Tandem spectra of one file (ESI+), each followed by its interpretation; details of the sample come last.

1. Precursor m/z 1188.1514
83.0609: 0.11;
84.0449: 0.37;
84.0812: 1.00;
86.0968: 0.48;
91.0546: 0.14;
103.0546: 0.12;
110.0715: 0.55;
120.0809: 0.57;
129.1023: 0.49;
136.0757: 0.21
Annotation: Small ions: 120.0809 C8H10N+, 110.0715 C5H8N3+, 103.0546 C8H7+, 91.0546 C7H7+, 86.0968 C5H12N+, 84.0812 C5H10N+, 84.0449 C4H6NO+, 83.0609 C4H7N2+. Often a marker: 120.0809 (phenylalanine immonium), 110.0715 (histidine immonium), 86.0968 (leucine or isoleucine immonium); isomers are possible. Observed at 364 s.

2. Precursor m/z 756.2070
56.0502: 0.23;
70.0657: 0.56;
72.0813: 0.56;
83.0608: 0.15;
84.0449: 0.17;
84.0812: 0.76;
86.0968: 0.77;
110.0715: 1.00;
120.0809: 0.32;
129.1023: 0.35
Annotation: Ranked ion formulas (unconfirmed): C31H38N3O19+ 0.39. Small ions: 120.0809 C8H10N+, 110.0715 C5H8N3+, 86.0968 C5H12N+, 84.0812 C5H10N+, 84.0449 C4H6NO+, 83.0608 C4H7N2+, 72.0813 C4H10N+, 70.0657 C4H8N+, 56.0502 C3H6N+. Often a marker: 120.0809 (phenylalanine immonium), 110.0715 (histidine immonium), 86.0968 (leucine or isoleucine immonium); isomers are possible. Observed at 364 s.

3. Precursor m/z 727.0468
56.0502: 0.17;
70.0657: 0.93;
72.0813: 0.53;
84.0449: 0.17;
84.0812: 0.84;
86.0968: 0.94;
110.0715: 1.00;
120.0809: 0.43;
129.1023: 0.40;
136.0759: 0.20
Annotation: Small ions: 120.0809 C8H10N+, 110.0715 C5H8N3+, 86.0968 C5H12N+, 84.0812 C5H10N+, 84.0449 C4H6NO+, 72.0813 C4H10N+, 70.0657 C4H8N+, 56.0502 C3H6N+. Often a marker: 120.0809 (phenylalanine immonium), 110.0715 (histidine immonium), 86.0968 (leucine or isoleucine immonium); isomers are possible. Observed at 364 s.

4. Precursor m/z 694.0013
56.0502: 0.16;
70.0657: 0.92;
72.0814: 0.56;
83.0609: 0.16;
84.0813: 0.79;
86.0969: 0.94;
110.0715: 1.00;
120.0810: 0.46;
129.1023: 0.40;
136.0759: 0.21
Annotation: Small ions: 120.0810 C8H10N+, 110.0715 C5H8N3+, 86.0969 C5H12N+, 84.0813 C5H10N+, 83.0609 C4H7N2+, 72.0814 C4H10N+, 70.0657 C4H8N+, 56.0502 C3H6N+. Often a marker: 120.0810 (phenylalanine immonium), 110.0715 (histidine immonium), 86.0969 (leucine or isoleucine immonium); isomers are possible. Observed at 364 s.

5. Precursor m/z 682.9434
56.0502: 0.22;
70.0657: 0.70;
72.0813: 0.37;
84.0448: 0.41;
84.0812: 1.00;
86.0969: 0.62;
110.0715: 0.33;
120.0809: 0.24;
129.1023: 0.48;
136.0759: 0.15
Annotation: Small ions: 120.0809 C8H10N+, 110.0715 C5H8N3+, 86.0969 C5H12N+, 84.0812 C5H10N+, 84.0448 C4H6NO+, 72.0813 C4H10N+, 70.0657 C4H8N+, 56.0502 C3H6N+. Often a marker: 120.0809 (phenylalanine immonium), 110.0715 (histidine immonium), 86.0969 (leucine or isoleucine immonium); isomers are possible. Observed at 364 s.

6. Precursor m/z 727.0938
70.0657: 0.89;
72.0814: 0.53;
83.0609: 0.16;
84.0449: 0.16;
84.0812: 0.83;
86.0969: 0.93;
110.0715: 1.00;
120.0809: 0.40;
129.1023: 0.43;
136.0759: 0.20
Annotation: Small ions: 120.0809 C8H10N+, 110.0715 C5H8N3+, 86.0969 C5H12N+, 84.0812 C5H10N+, 84.0449 C4H6NO+, 83.0609 C4H7N2+, 72.0814 C4H10N+, 70.0657 C4H8N+. Often a marker: 120.0809 (phenylalanine immonium), 110.0715 (histidine immonium), 86.0969 (leucine or isoleucine immonium); isomers are possible. Observed at 365 s.

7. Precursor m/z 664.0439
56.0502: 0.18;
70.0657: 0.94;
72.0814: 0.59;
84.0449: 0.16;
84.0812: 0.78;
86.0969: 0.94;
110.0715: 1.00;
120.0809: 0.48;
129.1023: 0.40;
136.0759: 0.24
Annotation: Small ions: 120.0809 C8H10N+, 110.0715 C5H8N3+, 86.0969 C5H12N+, 84.0812 C5H10N+, 84.0449 C4H6NO+, 72.0814 C4H10N+, 70.0657 C4H8N+, 56.0502 C3H6N+. Often a marker: 120.0809 (phenylalanine immonium), 110.0715 (histidine immonium), 86.0969 (leucine or isoleucine immonium); isomers are possible. Observed at 365 s.

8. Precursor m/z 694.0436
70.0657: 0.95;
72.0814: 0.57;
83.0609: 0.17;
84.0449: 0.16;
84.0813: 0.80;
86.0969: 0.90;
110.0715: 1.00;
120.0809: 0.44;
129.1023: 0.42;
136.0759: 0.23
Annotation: Small ions: 120.0809 C8H10N+, 110.0715 C5H8N3+, 86.0969 C5H12N+, 84.0813 C5H10N+, 84.0449 C4H6NO+, 83.0609 C4H7N2+, 72.0814 C4H10N+, 70.0657 C4H8N+. Often a marker: 120.0809 (phenylalanine immonium), 110.0715 (histidine immonium), 86.0969 (leucine or isoleucine immonium); isomers are possible. Observed at 366 s.

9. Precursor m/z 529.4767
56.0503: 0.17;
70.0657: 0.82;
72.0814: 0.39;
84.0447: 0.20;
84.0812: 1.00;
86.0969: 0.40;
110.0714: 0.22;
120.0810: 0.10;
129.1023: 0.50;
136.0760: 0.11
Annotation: Small ions: 120.0810 C8H10N+, 110.0714 C5H8N3+, 86.0969 C5H12N+, 84.0812 C5H10N+, 84.0447 C4H6NO+, 72.0814 C4H10N+, 70.0657 C4H8N+, 56.0503 C3H6N+. Often a marker: 110.0714 (histidine immonium), 86.0969 (leucine or isoleucine immonium), 84.0812 (lysine or pipecolate immonium); isomers are possible. Observed at 367 s.

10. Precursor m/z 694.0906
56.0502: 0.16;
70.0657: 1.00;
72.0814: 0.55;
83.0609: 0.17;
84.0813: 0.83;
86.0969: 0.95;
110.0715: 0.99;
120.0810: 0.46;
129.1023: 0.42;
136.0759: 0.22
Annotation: Small ions: 120.0810 C8H10N+, 110.0715 C5H8N3+, 86.0969 C5H12N+, 84.0813 C5H10N+, 83.0609 C4H7N2+, 72.0814 C4H10N+, 70.0657 C4H8N+, 56.0502 C3H6N+. Often a marker: 120.0810 (phenylalanine immonium), 110.0715 (histidine immonium), 86.0969 (leucine or isoleucine immonium); isomers are possible. Observed at 367 s.

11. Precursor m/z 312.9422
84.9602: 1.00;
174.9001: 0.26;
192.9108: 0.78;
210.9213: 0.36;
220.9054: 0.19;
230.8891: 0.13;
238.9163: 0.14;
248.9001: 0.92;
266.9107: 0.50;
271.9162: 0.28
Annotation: Reads as inorganic or metal-containing ion. Observed at 368 s.

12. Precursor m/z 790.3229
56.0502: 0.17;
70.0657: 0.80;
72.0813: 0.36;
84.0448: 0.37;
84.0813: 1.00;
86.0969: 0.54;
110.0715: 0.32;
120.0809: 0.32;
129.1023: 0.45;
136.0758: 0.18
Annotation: Small ions: 120.0809 C8H10N+, 110.0715 C5H8N3+, 86.0969 C5H12N+, 84.0813 C5H10N+, 84.0448 C4H6NO+, 72.0813 C4H10N+, 70.0657 C4H8N+, 56.0502 C3H6N+. Often a marker: 120.0809 (phenylalanine immonium), 110.0715 (histidine immonium), 86.0969 (leucine or isoleucine immonium); isomers are possible. Observed at 368 s.

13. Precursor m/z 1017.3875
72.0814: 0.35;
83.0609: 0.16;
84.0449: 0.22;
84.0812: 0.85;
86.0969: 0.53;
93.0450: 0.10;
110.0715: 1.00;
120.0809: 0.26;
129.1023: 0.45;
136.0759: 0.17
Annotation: Small ions: 120.0809 C8H10N+, 110.0715 C5H8N3+, 93.0450 C5H5N2+, 86.0969 C5H12N+, 84.0812 C5H10N+, 84.0449 C4H6NO+, 83.0609 C4H7N2+, 72.0814 C4H10N+. Often a marker: 120.0809 (phenylalanine immonium), 110.0715 (histidine immonium), 86.0969 (leucine or isoleucine immonium); isomers are possible. Observed at 368 s.

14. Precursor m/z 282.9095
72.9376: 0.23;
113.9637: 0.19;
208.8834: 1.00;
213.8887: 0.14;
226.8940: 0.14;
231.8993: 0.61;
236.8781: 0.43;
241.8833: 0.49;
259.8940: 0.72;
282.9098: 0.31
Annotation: Reads as inorganic or metal-containing ion. Observed at 369 s.

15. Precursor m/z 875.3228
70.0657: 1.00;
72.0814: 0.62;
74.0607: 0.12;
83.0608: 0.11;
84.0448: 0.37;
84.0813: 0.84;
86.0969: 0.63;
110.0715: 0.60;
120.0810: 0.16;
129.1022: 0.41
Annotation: Small ions: 120.0810 C8H10N+, 110.0715 C5H8N3+, 86.0969 C5H12N+, 84.0813 C5H10N+, 84.0448 C4H6NO+, 83.0608 C4H7N2+, 74.0607 C3H8NO+, 72.0814 C4H10N+, 70.0657 C4H8N+. Often a marker: 120.0810 (phenylalanine immonium), 110.0715 (histidine immonium), 86.0969 (leucine or isoleucine immonium); isomers are possible. Observed at 370 s.

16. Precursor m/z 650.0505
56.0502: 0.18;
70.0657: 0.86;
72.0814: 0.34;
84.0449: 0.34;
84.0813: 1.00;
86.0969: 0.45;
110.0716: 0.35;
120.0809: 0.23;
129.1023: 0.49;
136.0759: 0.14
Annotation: Small ions: 120.0809 C8H10N+, 86.0969 C5H12N+, 84.0813 C5H10N+, 84.0449 C4H6NO+, 72.0814 C4H10N+, 70.0657 C4H8N+, 56.0502 C3H6N+. Often a marker: 120.0809 (phenylalanine immonium), 86.0969 (leucine or isoleucine immonium), 84.0813 (lysine or pipecolate immonium); isomers are possible. Observed at 371 s.

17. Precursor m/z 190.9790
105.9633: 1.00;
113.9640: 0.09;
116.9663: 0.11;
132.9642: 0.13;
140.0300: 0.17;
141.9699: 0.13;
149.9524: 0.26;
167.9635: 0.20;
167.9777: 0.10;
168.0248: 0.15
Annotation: Reads as inorganic or metal-containing ion. Observed at 371 s.

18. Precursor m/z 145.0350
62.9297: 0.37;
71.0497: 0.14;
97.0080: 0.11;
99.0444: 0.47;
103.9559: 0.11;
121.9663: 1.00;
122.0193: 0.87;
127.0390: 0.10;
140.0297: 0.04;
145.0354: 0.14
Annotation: Unknown. Observed at 372 s.

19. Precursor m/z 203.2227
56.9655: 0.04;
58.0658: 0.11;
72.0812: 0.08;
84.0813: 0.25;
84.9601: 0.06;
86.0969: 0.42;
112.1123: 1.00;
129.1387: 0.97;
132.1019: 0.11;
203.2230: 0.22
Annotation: The ion is C10H27N4+. Class: Organonitrogen compounds. Observed at 375 s.
Peaks: 58.0658 C3H8N+ (C7H19N3 lost); 72.0812 C4H10N+ (C6H17N3 lost); 84.0813 C5H10N+ (C5H17N3 lost); 86.0969 C5H12N+ (C5H15N3 lost); 129.1387 C7H17N2+ (C3H10N2 lost); 203.2230 C10H27N4+ precursor

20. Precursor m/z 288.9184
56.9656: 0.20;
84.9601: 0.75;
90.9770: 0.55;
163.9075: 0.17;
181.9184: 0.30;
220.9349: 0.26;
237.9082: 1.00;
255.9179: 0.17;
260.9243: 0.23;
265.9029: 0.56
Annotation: Reads as inorganic or metal-containing ion. Observed at 375 s.

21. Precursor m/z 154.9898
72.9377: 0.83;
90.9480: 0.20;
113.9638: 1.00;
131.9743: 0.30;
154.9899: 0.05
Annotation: Reads as inorganic or metal-containing ion. Observed at 378 s.

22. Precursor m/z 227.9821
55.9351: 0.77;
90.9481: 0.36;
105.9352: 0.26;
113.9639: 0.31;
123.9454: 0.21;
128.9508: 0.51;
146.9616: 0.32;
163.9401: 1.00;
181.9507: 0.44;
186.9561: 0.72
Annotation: Reads as inorganic or metal-containing ion. Observed at 379 s.

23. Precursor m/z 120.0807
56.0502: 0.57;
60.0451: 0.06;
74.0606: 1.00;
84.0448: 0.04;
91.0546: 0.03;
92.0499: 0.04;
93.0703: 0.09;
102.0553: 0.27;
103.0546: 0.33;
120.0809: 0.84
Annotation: The ion is C8H10N+. Observed at 387 s.

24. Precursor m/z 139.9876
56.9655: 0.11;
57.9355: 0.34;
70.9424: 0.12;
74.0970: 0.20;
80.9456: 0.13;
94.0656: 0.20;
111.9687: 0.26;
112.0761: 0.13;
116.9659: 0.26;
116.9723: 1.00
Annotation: Reads as inorganic or metal-containing ion. This scan alone may not settle the call. Observed at 389 s.

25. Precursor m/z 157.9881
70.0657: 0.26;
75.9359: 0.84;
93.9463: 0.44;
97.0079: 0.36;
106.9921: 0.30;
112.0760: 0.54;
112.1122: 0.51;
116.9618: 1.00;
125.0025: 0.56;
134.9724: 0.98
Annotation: No annotation. Observed at 390 s.

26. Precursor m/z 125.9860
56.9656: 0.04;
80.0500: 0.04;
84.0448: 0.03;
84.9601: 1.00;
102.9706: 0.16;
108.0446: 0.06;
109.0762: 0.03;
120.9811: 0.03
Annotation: Probably not a sample metabolite as such: calcium adduct ion, CaC3H4NO2+. Observed at 390 s.

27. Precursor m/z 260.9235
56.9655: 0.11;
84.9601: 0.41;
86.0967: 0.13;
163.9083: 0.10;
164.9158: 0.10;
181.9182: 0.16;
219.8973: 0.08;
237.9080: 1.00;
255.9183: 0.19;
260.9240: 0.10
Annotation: Reads as inorganic or metal-containing ion. Observed at 390 s.

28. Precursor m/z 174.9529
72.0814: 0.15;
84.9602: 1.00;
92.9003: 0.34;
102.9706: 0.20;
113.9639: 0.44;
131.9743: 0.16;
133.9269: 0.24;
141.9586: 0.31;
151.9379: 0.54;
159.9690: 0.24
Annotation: Reads as inorganic or metal-containing ion. Observed at 390 s.

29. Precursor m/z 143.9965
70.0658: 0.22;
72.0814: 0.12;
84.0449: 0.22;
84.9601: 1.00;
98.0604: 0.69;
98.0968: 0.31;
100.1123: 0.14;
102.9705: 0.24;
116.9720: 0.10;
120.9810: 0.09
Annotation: Probably not a sample metabolite as such: calcium adduct ion, CaC4H5N2Na+. This scan alone may not settle the call. Observed at 392 s.

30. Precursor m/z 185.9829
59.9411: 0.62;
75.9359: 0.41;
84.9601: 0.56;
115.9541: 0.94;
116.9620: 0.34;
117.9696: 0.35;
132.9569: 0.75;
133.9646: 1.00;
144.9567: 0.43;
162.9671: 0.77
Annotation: Reads as inorganic or metal-containing ion. Observed at 394 s.

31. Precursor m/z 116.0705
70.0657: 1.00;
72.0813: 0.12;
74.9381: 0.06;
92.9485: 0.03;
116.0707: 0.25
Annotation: Likely Proline, O=C(O)C1CCCN1 (C5H9NO2, [M+H]+). Class: Carboxylic acids and derivatives. Observed at 395 s.
Ranked candidates for C5H9NO2 [M+H]+: Proline, O=C(O)C1CCCN1 (0.78); 2-(prop-1-enylamino)acetic acid, CC=CNCC(=O)O (0.03); something else (0.19)
Peaks: 70.0657 C4H8N+ pyrrolinium (proline/pyrrolidine immonium); 72.0813 C4H10N+ (CO2 lost); 116.0707 C5H10NO2+ precursor

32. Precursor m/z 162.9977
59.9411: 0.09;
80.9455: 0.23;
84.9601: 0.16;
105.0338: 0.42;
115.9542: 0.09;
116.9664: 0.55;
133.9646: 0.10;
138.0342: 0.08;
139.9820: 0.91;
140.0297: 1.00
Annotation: Reads as inorganic or metal-containing ion. This scan alone may not settle the call. Observed at 395 s.

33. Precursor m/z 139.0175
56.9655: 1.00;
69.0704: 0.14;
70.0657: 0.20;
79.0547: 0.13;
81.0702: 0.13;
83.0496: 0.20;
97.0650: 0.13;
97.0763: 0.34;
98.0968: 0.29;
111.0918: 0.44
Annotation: Probably not a sample metabolite as such: calcium adduct ion, CaC4H7N2O+. This scan alone may not settle the call. Observed at 396 s.

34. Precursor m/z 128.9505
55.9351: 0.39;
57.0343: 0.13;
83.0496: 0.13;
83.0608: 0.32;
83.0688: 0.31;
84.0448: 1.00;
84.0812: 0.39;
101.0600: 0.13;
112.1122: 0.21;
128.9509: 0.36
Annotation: Unknown. Observed at 396 s.

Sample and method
Sample origin: Golden Syrian hamster
Acquired on: Q Exactive Plus
This injection: treatment: antibiotics; method: C8 column, positive mode, Q Exactive Plus; health: infected with Leishmania donovani; material: gut
Data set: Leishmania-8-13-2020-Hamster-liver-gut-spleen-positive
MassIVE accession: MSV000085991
